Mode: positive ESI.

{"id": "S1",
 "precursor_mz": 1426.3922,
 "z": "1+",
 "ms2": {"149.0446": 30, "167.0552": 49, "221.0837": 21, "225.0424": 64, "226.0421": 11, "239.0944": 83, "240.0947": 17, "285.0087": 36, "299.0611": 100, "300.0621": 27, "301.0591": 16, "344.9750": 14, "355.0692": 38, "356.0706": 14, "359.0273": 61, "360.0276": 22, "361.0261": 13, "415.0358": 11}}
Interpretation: Likely siloxane background ion. (p = 0.95). tR 910 s.

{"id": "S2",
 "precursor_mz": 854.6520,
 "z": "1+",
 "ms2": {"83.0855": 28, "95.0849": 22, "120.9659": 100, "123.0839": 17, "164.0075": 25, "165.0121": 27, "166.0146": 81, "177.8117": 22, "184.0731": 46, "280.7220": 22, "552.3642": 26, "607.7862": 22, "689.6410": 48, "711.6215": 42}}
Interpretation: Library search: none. Formula: undetermined. Low-mass fragments fit 95.0849 C7H11+, 83.0855 C6H11+. tR 921 s.

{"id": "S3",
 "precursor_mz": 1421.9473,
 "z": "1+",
 "ms2": {"165.1040": 9, "176.9921": [14, "C3H7NaO5P+"], "256.9584": [30, "C3H8NaO8P2+"], "274.9683": [100, "C3H10NaO9P2+"], "318.1791": 9, "541.6173": 10, "547.4730": 24, "573.4845": 31, "575.5012": 36, "581.3690": 10, "601.5215": 18, "1090.8749": 11, "1093.9966": 11}}
Interpretation: A weak lead: CL 68:5, C77H140O17P2, [M+Na]+. Another ion of the same compound would help confirm this. (p = 0.53). tR 927 s.

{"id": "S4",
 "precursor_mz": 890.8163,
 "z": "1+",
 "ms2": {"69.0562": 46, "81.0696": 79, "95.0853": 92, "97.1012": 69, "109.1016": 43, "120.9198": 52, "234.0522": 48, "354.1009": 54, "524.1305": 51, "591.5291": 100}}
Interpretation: Best ion formula, uncertain: C56H108NO6+. tR 928 s.

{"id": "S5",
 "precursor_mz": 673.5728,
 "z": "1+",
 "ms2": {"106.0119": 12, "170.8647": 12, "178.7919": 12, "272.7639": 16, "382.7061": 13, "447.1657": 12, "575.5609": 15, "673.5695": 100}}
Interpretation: Ion formula C41H78NaO5+; adduct and structure open. Another ion of the same compound would help confirm this. tR 939 s.

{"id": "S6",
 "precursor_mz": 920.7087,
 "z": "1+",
 "ms2": {"81.0696": [10, "C6H9+"], "83.0853": [8, "C6H11+"], "86.0963": [25, "C5H12N+"], "89.0080": 7, "95.0855": [10, "C7H11+"], "97.1013": [9, "C7H13+"], "146.9815": [100, "C2H5NaO4P+"], "181.0623": 7, "247.9166": 8, "336.4029": 8, "517.6261": 9, "547.9321": 7, "560.1404": 9, "715.6522": 13, "737.6382": 44, "861.6374": 10}}
Interpretation: Best ion formula, uncertain: C52H100NNaO8P+. (p = 0.66). tR 942 s.

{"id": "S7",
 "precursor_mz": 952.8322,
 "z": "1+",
 "ms2": {"67.0540": [54, "C5H7+"], "69.0695": [68, "C5H9+"], "71.0855": [92, "C5H11+"], "77.9000": 47, "81.0699": [100, "C6H9+"], "85.1012": [87, "C6H13+"], "89.8870": 47, "95.0853": [87, "C7H11+"], "105.0697": [64, "C8H9+"], "109.1007": [55, "C8H13+"], "144.9479": 51, "216.2314": [50, "C13H30NO+"], "251.1741": 54, "579.5338": [65, "C37H71O4+"], "737.0162": 61}}
Interpretation: Best ion formula, uncertain: C61H110NO6+. (p = 0.85). tR 949 s.

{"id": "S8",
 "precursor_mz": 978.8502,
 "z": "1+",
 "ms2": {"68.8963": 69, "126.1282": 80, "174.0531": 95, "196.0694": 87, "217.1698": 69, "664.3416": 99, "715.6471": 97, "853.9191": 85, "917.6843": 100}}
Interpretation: Best ion formula, uncertain: C63H112NO6+. This scan alone may not settle the call. Much of the strong signal is not assigned to this ion. tR 955 s.

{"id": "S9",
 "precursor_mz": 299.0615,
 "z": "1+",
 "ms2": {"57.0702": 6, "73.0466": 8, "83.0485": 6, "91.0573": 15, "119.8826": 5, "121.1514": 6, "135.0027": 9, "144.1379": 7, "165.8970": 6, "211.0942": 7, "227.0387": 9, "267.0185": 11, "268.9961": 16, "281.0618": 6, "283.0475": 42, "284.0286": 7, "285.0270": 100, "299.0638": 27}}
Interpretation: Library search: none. Formula: undetermined. Low-mass fragments fit 57.0702 C4H9+. tR 975 s.

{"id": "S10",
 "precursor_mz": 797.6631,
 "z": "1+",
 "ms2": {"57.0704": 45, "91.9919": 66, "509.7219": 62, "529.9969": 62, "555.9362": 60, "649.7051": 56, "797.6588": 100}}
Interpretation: Best ion formula, uncertain: C49H90NaO6+. Another ion of the same compound would help confirm this. Much of the strong signal is not assigned to this ion. tR 982 s.

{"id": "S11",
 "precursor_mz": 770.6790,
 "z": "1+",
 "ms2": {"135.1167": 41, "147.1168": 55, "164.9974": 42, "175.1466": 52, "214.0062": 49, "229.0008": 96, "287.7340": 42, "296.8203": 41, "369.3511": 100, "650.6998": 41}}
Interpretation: A weak lead: CE 26:6, C53H84O2, [M+NH4]+. Much of the strong signal is not assigned to this ion. tR 988 s.

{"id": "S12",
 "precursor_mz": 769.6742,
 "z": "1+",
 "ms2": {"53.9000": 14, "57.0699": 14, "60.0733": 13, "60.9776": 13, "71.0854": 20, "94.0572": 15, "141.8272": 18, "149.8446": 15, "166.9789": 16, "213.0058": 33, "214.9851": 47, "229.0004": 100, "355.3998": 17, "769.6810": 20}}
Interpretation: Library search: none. Formula: undetermined. Low-mass fragments fit 71.0854 C5H11+, 57.0699 C4H9+. tR 1006 s.

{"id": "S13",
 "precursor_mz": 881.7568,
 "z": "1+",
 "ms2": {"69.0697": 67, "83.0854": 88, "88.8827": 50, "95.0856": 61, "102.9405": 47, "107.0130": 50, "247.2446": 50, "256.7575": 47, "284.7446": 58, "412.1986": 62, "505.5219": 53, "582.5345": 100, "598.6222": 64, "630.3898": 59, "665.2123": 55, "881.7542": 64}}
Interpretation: Ion formula C55H102NaO6+; adduct and structure open. Another ion of the same compound would help confirm this. tR 1017 s.

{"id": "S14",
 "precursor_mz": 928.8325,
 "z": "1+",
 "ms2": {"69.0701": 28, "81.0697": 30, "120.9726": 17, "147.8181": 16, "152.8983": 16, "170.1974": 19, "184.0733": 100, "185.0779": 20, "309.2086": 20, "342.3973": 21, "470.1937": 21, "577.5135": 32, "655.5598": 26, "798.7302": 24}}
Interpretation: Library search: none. Formula: undetermined. Low-mass fragments fit 81.0697 C6H9+, 69.0701 C5H9+. tR 1018 s.

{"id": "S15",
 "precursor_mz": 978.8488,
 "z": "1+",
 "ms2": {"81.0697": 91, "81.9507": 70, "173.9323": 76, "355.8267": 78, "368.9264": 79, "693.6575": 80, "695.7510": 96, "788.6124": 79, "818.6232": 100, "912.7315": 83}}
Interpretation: Best ion formula, uncertain: C63H112NO6+. This scan alone may not settle the call. Much of the strong signal is not assigned to this ion. tR 1018 s.

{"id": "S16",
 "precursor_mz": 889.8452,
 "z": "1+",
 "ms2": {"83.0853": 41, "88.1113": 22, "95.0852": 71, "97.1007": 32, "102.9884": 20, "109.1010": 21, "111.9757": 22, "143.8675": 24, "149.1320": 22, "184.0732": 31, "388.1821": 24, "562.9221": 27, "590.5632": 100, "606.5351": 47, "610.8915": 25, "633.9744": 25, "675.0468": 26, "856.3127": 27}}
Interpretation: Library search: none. Formula: undetermined. Low-mass fragments fit 149.1320 C11H17+, 109.1010 C8H13+, 97.1007 C7H13+, 95.0852 C7H11+, 88.1113 C5H14N+, 83.0853 C6H11+. tR 1023 s.

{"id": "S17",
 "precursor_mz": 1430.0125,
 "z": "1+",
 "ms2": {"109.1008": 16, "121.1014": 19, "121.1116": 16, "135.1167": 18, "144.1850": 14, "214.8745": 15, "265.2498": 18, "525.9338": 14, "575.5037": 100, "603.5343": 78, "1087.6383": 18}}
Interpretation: Ion formula C79H147O17P2+; adduct and structure open. Much of the strong signal is not assigned to this ion. tR 1024 s.

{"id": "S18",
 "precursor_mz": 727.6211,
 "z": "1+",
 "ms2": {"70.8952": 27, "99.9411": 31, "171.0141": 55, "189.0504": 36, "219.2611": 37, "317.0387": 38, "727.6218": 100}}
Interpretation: Best ion formula, uncertain: C45H84NaO5+. Another ion of the same compound would help confirm this. tR 1029 s.

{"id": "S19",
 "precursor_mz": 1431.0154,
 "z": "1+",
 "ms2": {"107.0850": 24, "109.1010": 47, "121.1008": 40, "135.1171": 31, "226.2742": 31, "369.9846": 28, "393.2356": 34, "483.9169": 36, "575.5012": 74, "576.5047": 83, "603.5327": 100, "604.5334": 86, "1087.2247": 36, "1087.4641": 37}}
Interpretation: Ion formula C79H147O17P2+; adduct and structure open. What was isolated is the M+1 isotope of that ion. tR 1031 s.

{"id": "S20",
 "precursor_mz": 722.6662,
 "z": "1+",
 "ms2": {"59.9321": 41, "81.0699": [50, "C6H9+"], "83.0854": [46, "C6H11+"], "189.9064": 42, "311.2573": [75, "C19H35O3+"], "339.2874": [100, "C21H39O3+"], "393.6802": 45, "423.3812": [55, "C27H51O3+"], "436.6645": 47, "436.7243": 49, "505.4112": 53, "528.6781": 45}}
Interpretation: C45H88NO5+; most likely C45H84O5 as [M+NH4]+. No structure assigned. (p = 0.71). tR 1034 s.

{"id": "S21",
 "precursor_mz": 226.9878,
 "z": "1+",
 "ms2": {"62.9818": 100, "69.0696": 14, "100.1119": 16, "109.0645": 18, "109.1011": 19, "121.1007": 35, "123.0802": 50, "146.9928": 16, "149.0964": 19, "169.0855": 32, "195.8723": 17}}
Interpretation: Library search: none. Formula: undetermined. The spectrum may be mixed. tR 1044 s.

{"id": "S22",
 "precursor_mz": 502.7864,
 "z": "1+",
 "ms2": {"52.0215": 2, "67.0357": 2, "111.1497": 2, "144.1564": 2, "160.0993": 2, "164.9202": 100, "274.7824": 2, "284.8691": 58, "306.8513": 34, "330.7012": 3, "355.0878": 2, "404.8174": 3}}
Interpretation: Likely inorganic or metal-containing ion. (p = 0.80). tR 1071 s.

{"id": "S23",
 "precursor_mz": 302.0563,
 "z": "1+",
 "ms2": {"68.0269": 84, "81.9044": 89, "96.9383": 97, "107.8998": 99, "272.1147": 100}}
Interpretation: Likely inorganic or metal-containing ion. (p = 0.65). tR 1156 s.

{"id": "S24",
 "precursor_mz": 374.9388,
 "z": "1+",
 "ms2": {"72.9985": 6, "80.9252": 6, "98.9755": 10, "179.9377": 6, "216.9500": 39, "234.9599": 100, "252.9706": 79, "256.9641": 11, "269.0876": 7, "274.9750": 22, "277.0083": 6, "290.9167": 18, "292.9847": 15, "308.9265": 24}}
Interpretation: Likely inorganic or metal-containing ion. (p = 0.80). tR 1206 s.

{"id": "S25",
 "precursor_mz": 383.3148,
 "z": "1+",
 "ms2": {"57.0700": [77, "C4H9+"], "67.0543": [15, "C5H7+"], "71.0855": [100, "C5H11+"], "74.9381": 15, "74.9636": 12, "81.0698": [69, "C6H9+"], "85.1010": [51, "C6H13+"], "95.0851": [76, "C7H11+"], "155.1426": [80, "C10H19O+"], "355.7094": 17}}
Interpretation: Best ion formula, uncertain: C23H43O4+. tR 1241 s.

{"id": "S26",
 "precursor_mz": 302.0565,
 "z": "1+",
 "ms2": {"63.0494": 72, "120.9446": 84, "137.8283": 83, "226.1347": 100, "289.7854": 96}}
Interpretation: Likely inorganic or metal-containing ion. (p = 0.65). tR 1392 s.

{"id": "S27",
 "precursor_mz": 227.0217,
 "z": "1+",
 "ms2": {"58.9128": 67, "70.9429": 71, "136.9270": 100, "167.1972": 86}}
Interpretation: Likely inorganic or metal-containing ion. (p = 0.65). tR 1408 s.

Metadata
Organism or sample type: Homo sapiens
Instrument: Thermo Q Exactive Orbitrap
Genotype: wild type
Treatment: 13C3 serine tracer
Material: lung cancer cells
Strain: A549
Time: 24 hours
Method: reversed phase C18, positive mode
Study: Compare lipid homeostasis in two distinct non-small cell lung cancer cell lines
